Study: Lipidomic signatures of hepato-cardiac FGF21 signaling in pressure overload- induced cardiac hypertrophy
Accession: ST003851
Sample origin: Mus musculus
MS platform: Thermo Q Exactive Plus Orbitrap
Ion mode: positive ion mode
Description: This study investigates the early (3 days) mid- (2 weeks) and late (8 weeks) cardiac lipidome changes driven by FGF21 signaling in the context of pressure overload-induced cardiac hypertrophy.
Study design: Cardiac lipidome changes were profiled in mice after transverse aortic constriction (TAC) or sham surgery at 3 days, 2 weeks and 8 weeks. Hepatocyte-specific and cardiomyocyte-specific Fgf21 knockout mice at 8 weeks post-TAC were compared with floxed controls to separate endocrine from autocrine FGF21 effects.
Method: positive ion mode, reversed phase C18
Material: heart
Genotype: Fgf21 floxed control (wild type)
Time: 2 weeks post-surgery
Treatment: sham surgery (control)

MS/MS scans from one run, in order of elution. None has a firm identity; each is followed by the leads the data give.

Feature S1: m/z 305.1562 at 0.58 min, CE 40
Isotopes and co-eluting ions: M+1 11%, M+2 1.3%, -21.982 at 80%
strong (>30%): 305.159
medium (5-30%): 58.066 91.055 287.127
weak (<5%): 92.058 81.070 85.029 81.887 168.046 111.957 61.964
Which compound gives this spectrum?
Ion formula C12H26NaO7+; adduct and structure open. This ion alone may not settle the call.

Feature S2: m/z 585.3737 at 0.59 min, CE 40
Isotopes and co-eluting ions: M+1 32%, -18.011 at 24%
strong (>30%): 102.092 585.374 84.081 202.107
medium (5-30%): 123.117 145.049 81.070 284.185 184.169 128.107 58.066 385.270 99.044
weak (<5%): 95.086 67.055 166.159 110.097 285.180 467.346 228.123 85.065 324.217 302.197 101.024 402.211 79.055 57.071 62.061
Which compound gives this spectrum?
Best ion formula, uncertain: C30H53N2O9+.
Ranked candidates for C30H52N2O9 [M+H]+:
CC1(C)CC(OC(=O)CCC(=O)OC2CC(C)(C)N(CCOC(=O)CCC(=O)O)C(C)(C)C2)CC(C)(C)N1CCO (in silico) 10%
other 90%
Fragment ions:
58.066 = C3H8N+
81.070 = C6H9+
84.081 = C5H10N+
99.044 = C5H7O2+
102.092 = C5H12NO+
123.117 = C9H15+
128.107 = C7H14NO+
145.049 = C6H9O4+
184.169 = C11H22NO+
202.107 = C9H16NO4+
385.270 = C20H37N2O5+
585.374 = C30H53N2O9+ precursor

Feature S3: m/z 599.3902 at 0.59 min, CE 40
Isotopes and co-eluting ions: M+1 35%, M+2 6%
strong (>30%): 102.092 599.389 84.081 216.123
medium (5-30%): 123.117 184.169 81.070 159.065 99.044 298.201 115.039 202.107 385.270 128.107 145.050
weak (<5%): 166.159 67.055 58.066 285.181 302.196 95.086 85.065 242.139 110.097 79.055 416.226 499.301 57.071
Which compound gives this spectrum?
Tentative formulas, best first: C31H55N2O9+ (100% of fragment height). Fragments with one fitting formula: 123.117 C9H15+, 115.039 C5H7O3+, 84.081 C5H10N+, 81.070 C6H9+.
